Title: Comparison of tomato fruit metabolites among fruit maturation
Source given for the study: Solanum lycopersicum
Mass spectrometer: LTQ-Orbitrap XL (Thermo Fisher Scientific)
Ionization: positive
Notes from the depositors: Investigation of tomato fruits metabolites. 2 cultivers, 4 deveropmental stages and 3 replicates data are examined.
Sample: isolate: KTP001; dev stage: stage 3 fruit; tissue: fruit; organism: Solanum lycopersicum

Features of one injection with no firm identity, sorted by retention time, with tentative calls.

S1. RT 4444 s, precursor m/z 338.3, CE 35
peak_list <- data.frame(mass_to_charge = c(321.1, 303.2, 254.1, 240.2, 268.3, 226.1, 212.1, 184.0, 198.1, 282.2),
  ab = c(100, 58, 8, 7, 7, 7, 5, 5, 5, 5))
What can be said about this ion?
Best ion formula, uncertain: C22H44NO+. The call may need more than this one scan.

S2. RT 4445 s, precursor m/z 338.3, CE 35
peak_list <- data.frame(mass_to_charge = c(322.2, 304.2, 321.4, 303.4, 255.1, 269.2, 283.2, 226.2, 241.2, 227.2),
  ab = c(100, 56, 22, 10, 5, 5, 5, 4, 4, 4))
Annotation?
Best ion formula, uncertain: C22H44NO+. The call may need more than this one scan.

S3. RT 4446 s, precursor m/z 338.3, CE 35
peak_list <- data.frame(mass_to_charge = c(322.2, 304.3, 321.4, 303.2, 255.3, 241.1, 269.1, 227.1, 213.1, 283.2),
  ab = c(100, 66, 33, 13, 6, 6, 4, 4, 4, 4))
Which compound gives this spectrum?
Best ion formula, uncertain: C22H44NO+. The call may need more than this one scan.

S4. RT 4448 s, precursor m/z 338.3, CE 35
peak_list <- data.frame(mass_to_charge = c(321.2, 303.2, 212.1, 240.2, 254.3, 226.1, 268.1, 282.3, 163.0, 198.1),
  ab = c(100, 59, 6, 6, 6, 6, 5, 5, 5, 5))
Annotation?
Best ion formula, uncertain: C22H44NO+. The call may need more than this one scan.

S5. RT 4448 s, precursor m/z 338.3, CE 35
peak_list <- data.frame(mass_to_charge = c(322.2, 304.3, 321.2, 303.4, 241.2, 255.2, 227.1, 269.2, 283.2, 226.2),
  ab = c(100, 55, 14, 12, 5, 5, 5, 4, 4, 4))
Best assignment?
Best ion formula, uncertain: C22H44NO+. The call may need more than this one scan.

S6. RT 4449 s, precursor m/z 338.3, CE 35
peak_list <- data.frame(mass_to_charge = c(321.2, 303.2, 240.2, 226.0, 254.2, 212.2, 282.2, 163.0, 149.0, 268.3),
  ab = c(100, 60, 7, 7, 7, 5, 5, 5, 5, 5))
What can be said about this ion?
Best ion formula, uncertain: C22H44NO+. The call may need more than this one scan.

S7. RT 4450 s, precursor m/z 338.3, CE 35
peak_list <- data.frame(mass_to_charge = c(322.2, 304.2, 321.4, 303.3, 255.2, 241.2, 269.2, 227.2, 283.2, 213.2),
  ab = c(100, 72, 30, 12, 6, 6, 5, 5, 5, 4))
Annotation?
Best ion formula, uncertain: C22H44NO+. The call may need more than this one scan.

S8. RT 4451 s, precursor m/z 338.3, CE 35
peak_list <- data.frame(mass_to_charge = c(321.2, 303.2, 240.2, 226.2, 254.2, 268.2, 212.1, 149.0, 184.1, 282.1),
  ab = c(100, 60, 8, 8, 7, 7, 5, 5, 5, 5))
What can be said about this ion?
Best ion formula, uncertain: C22H44NO+. The call may need more than this one scan.

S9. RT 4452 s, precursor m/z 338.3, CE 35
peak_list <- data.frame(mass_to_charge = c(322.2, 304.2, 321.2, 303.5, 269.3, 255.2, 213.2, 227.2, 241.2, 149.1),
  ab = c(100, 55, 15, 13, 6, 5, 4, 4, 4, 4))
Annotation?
Best ion formula, uncertain: C22H44NO+. The call may need more than this one scan.

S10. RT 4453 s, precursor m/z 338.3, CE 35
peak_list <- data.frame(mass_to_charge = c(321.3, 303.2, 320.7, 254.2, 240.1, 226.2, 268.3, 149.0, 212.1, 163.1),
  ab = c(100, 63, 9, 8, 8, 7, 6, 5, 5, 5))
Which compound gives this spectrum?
Best ion formula, uncertain: C22H44NO+. The call may need more than this one scan.

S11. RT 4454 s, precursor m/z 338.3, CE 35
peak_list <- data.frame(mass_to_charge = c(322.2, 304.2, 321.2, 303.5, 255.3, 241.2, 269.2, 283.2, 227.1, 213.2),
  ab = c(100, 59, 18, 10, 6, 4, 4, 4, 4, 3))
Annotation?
Best ion formula, uncertain: C22H44NO+. The call may need more than this one scan.

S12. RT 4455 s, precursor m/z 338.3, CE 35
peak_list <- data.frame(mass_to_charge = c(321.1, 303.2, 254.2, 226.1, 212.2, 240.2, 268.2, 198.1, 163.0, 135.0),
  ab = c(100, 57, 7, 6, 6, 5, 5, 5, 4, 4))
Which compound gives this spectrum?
Best ion formula, uncertain: C22H44NO+. The call may need more than this one scan.

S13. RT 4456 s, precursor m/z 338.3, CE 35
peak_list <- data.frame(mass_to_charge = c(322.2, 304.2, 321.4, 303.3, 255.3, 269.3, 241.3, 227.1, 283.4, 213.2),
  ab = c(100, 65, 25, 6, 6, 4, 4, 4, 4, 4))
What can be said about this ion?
Best ion formula, uncertain: C22H44NO+. The call may need more than this one scan.

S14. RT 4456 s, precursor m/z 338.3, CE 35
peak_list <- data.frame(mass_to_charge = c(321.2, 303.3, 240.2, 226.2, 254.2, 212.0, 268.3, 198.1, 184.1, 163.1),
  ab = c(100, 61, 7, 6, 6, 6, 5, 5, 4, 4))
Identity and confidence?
Best ion formula, uncertain: C22H44NO+. The call may need more than this one scan.

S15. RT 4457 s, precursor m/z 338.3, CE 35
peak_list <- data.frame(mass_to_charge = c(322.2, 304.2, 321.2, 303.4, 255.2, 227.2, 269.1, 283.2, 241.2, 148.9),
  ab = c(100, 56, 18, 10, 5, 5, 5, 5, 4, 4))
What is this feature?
Best ion formula, uncertain: C22H44NO+. The call may need more than this one scan.

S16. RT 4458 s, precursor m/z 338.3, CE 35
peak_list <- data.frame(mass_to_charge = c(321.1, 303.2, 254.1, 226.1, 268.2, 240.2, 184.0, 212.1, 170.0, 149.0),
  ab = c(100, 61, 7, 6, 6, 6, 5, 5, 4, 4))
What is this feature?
Best ion formula, uncertain: C22H44NO+. The call may need more than this one scan.

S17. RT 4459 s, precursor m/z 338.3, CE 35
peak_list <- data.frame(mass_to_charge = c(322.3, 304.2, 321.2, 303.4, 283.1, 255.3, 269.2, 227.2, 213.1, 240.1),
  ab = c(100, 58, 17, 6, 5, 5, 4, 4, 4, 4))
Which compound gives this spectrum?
Best ion formula, uncertain: C22H44NO+. The call may need more than this one scan.

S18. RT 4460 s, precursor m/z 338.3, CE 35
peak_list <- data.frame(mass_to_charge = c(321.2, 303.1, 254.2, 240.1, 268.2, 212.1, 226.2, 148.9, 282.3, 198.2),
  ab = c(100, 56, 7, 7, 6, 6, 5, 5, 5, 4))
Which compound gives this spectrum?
Best ion formula, uncertain: C22H44NO+. The call may need more than this one scan.

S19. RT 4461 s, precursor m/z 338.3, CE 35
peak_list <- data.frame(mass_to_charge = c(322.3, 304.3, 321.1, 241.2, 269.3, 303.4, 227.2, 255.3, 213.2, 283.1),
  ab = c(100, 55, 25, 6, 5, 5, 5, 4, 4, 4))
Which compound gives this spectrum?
Best ion formula, uncertain: C22H44NO+. The call may need more than this one scan.

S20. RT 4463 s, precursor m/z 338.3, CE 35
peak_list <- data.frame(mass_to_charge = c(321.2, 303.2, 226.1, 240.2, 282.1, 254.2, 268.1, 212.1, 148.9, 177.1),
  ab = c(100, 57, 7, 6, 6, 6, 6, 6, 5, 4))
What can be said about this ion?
Best ion formula, uncertain: C22H44NO+. The call may need more than this one scan.

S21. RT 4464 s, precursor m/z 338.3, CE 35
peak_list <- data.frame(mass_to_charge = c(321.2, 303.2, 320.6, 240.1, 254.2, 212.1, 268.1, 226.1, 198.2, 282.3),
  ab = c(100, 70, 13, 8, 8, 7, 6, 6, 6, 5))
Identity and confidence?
Best ion formula, uncertain: C22H44NO+. The call may need more than this one scan.

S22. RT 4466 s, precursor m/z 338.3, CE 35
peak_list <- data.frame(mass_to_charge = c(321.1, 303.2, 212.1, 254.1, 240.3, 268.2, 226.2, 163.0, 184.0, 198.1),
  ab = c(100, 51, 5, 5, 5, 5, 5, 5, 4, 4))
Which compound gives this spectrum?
Best ion formula, uncertain: C22H44NO+. The call may need more than this one scan.

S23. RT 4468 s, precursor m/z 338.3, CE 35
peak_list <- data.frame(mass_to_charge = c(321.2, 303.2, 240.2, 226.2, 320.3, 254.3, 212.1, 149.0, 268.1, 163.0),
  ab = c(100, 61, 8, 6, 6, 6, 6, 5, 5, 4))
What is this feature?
Best ion formula, uncertain: C22H44NO+. The call may need more than this one scan.

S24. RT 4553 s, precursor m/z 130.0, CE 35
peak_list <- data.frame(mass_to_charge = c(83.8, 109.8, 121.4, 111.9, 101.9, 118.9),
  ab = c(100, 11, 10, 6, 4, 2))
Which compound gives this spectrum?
Best ion formula, uncertain: C5H8NO3+. The call may need more than this one scan.

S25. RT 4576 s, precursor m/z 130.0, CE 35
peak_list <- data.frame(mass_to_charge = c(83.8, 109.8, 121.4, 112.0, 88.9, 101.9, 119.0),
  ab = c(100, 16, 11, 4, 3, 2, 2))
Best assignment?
Best ion formula, uncertain: C5H8NO3+. The call may need more than this one scan.

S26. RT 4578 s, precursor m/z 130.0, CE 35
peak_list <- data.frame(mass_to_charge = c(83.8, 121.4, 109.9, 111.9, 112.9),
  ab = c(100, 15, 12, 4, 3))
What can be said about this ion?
Best ion formula, uncertain: C5H8NO3+. The call may need more than this one scan.

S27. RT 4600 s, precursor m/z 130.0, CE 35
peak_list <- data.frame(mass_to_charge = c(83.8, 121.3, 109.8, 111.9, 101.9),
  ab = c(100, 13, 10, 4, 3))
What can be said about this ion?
Best ion formula, uncertain: C5H8NO3+. The call may need more than this one scan.

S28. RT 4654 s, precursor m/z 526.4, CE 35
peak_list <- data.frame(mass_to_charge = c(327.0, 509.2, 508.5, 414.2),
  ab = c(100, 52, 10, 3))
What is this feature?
Best ion formula, uncertain: C27H60NO8+. The call may need more than this one scan.

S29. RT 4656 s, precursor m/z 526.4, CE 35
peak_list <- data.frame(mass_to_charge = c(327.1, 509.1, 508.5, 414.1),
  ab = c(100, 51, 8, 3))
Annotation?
Best ion formula, uncertain: C27H60NO8+. The call may need more than this one scan.

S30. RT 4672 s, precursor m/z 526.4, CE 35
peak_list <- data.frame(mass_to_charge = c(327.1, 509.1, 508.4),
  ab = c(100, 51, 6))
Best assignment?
Best ion formula, uncertain: C27H60NO8+. The call may need more than this one scan.
